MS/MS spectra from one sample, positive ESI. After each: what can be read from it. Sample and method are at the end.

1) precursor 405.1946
strong (>30%): 86.096 [C5H12N+]
medium (5-30%): 70.065 [C4H8N+] 72.081 [C4H10N+] 74.060 [C3H8NO+] 84.081 [C5H10N+] 110.071 [C5H8N3+] 129.103 [C6H13N2O+] 136.076 [C8H10NO+] 143.118 [C7H15N2O+] 187.144 [C9H19N2O2+] 189.087 [C7H13N2O4+] 189.123 [C8H17N2O3+] 215.142 217.082 [C8H13N2O5+ loss of C8H16N2O3]
Result: Best ion formula, uncertain: C16H29N4O8+. A better scan would help confirm this. Elutes at 0.8 min.

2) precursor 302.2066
strong (>30%): 72.081 [C4H10N+] 86.096 [C5H12N+] 185.165 [C10H21N2O+ loss of C4H7NO3]
medium (5-30%): 70.065 [C4H8N+] 110.071 [C5H8N3+ loss of C9H20O4] 116.071 [C5H10NO2+ loss of C9H18N2O2] 132.102 [C6H14NO2+ loss of C8H14N2O2] 145.097 [C6H13N2O2+ loss of C8H15NO2] 159.113 [C7H15N2O2+ loss of C7H13NO2] 173.092 [C7H13N2O3+ loss of C7H15NO] 189.124 [C8H17N2O3+ loss of C6H11NO] 199.181 [C11H23N2O+ loss of C3H5NO3] 213.160 [C11H21N2O2+ loss of C3H7NO2] 245.128
Result: [M+H]+ of C14H27N3O4; a weak lead is Val-Ala-Ile, CCC(C)C(NC(=O)C(C)NC(=O)C(N)C(C)C)C(=O)O or something close to it. Elutes at 1.0 min.

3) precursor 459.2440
strong (>30%): 70.065 [C4H8N+] 72.081 [C4H10N+] 86.096 [C5H12N+] 116.071 [C5H10NO2+]
medium (5-30%): 74.060 [C3H8NO+] 84.044 [C4H6NO+] 101.071 [C4H9N2O+] 102.055 [C4H8NO2+] 130.087 [C6H12NO2+] 143.118 [C7H15N2O+] 187.072 [C7H11N2O4+] 201.090 [C13H13O2+] 229.155 [C11H21N2O3+] 258.108 [C10H16N3O5+]
Result: Best ion formula, uncertain: C20H35N4O8+. This ion alone may not settle the call. Elutes at 1.2 min.

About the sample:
Species: Mus musculus
Mass spectrometer: Q-Exactive
Preparation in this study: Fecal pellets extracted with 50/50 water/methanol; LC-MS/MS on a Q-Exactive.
Medium: high-fat diet
Material: feces
Genotype: LDLR knockout
Setting: In chamber
Treatment: intermittent hypoxia (IHH)
Dose: 6 weeks
Time: collection 5
Extract: 50/50 water/methanol
Latitude and longitude as deposited: 32.84 N, 117.26 W
Cage: 6
Project: Mouse Fecal Metabolites
Keywords: Mouse, Fecal, Feces
Accession: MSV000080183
